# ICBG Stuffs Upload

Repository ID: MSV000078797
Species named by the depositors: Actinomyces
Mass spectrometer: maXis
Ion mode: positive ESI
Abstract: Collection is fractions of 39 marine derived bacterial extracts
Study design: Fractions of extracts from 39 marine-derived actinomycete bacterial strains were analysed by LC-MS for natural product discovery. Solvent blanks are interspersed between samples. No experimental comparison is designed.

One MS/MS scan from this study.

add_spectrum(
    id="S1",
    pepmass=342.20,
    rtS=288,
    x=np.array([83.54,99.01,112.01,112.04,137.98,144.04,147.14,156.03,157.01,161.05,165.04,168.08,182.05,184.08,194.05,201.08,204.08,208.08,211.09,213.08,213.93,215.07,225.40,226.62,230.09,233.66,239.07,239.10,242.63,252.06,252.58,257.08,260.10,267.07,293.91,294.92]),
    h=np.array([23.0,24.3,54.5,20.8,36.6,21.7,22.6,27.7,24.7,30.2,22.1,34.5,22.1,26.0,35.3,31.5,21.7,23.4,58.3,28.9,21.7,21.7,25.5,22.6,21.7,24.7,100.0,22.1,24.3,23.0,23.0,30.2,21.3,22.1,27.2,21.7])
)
Tentative composition C16H28N3O5+. This spectrum alone may not be enough to confirm it.
